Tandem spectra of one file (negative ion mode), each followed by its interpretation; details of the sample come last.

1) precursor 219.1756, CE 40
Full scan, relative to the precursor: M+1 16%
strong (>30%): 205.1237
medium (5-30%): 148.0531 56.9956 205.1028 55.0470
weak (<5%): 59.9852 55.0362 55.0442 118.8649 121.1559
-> Tentative composition C15H23O-. Some main peaks are unassigned, so the spectrum may be mixed. It comes off at 17.0 min.

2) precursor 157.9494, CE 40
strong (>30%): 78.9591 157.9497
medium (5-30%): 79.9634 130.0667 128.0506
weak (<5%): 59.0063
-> Likely inorganic or metal-containing ion. The spectrum may be mixed. It comes off at 17.1 min.

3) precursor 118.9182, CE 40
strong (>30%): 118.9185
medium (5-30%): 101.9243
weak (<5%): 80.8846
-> Likely inorganic or metal-containing ion. This scan alone may not settle the call. The spectrum may be mixed. It comes off at 17.1 min.

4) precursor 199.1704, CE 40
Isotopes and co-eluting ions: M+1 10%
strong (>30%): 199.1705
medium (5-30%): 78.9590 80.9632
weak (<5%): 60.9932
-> Tentative composition C12H23O2-. It comes off at 17.0 min.

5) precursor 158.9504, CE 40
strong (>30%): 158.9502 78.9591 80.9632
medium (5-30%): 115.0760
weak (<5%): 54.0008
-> Likely inorganic or metal-containing ion. The spectrum may be mixed. It comes off at 17.1 min.

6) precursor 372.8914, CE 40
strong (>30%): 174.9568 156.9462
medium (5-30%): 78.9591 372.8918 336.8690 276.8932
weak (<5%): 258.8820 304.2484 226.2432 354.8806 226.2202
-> Likely inorganic or metal-containing ion. The spectrum may be mixed. It comes off at 17.1 min.

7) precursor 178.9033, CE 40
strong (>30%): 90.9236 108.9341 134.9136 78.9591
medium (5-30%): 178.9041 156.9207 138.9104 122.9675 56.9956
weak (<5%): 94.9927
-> Likely inorganic or metal-containing ion. It comes off at 17.1 min.

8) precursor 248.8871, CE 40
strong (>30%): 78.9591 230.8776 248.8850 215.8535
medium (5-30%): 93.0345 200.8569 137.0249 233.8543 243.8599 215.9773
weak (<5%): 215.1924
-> Likely inorganic or metal-containing ion. It comes off at 17.1 min.

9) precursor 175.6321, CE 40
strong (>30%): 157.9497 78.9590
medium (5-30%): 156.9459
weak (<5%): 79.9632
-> Likely inorganic or metal-containing ion. The spectrum may be mixed. It comes off at 17.1 min.

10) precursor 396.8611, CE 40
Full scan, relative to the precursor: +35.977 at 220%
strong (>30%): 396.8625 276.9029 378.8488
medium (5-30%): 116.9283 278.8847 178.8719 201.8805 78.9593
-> Likely inorganic or metal-containing ion. It comes off at 17.1 min.

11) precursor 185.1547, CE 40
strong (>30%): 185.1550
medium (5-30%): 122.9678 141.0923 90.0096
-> Composition C11H21O2-; not identified further. The spectrum may be mixed. It comes off at 17.0 min.

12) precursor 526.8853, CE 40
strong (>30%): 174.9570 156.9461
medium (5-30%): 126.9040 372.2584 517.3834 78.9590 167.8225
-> Likely inorganic or metal-containing ion. It comes off at 17.0 min.

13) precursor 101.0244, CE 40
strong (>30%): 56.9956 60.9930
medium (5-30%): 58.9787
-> Composition C4H5O3-; not identified further. The spectrum may be mixed. It comes off at 17.0 min.

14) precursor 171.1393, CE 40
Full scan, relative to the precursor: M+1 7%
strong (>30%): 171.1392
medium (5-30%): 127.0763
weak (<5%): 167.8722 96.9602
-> C10H19O2-; most likely C10H20O2 as [M-H]-. No structure assigned. It comes off at 17.1 min.
Fragment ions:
- 127.0763 C7H11O2-
- 171.1392 C10H19O2- (precursor)

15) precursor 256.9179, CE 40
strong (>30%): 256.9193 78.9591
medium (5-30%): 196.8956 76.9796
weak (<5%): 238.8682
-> Likely inorganic or metal-containing ion. It comes off at 17.0 min.

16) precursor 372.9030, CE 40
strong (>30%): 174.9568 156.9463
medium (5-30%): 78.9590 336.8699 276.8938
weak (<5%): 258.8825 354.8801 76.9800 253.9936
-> Likely inorganic or metal-containing ion. It comes off at 17.0 min.

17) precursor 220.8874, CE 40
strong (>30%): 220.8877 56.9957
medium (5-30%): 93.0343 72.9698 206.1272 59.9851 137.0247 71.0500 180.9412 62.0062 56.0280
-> Unknown. It comes off at 17.0 min.

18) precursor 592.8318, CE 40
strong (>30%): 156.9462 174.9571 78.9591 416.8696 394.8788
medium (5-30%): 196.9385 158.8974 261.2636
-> Likely inorganic or metal-containing ion. It comes off at 17.1 min.

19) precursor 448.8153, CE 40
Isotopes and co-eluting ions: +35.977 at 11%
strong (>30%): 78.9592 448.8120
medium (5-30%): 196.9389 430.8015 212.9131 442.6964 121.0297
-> Likely inorganic or metal-containing ion. It comes off at 17.0 min.

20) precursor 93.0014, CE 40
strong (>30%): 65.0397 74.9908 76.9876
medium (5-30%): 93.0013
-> Tentative composition C2H5O2S-. This ion alone may not settle the call. The spectrum may be mixed. It comes off at 17.0 min.

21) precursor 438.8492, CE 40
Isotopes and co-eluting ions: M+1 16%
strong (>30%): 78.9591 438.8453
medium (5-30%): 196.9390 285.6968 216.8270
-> Likely inorganic or metal-containing ion. It comes off at 17.1 min.

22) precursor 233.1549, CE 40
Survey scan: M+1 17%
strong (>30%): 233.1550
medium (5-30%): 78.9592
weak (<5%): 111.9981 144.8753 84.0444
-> Tentative composition C15H21O2-. It comes off at 17.1 min.

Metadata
MS platform: Thermo Q Exactive HF-X Orbitrap
Run type: pooled QC
Method: negative ion data-dependent MS/MS
This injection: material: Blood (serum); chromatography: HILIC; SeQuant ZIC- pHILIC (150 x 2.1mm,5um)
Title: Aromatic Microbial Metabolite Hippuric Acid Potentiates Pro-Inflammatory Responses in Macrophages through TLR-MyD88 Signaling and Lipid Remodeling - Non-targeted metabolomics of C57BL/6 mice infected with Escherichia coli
